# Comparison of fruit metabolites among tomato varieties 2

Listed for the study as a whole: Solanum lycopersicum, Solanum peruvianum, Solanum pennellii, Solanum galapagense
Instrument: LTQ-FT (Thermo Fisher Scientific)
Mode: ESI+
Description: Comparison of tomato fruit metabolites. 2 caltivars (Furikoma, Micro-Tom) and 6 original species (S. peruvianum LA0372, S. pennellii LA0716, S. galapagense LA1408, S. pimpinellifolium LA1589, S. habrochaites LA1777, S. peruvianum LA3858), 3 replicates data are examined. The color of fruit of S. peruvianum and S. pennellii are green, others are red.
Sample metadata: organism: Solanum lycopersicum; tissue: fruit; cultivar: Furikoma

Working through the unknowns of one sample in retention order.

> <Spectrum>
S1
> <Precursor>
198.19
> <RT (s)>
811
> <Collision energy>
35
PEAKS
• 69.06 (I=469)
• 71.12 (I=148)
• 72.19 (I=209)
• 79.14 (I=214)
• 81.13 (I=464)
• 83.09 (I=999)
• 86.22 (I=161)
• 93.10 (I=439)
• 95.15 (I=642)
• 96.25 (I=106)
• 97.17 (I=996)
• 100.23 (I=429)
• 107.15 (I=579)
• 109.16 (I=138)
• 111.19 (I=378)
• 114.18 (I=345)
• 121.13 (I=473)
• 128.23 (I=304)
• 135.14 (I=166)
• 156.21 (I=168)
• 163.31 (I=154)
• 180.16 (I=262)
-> Best ion formula, uncertain: C12H24NO+. The call may need more than this one scan.

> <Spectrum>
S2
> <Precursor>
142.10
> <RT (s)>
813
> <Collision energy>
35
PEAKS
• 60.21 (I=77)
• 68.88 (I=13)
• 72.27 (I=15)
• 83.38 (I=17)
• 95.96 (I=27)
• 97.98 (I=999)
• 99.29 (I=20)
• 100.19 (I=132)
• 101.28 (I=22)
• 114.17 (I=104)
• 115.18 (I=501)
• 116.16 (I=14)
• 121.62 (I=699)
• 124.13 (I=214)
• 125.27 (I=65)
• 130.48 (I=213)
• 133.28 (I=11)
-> Best ion formula, uncertain: C6H12N3O+. This scan alone may not settle the call.

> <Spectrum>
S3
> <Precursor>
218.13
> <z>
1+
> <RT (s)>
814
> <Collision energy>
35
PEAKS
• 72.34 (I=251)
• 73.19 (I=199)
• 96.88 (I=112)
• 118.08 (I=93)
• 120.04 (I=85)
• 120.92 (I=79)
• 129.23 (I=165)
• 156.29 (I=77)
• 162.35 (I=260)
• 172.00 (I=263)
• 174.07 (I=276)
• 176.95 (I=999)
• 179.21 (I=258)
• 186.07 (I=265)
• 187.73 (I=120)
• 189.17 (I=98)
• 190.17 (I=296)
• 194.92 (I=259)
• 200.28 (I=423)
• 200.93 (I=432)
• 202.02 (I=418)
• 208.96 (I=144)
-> Best ion formula, uncertain: C12H16N3O+. The call may need more than this one scan.
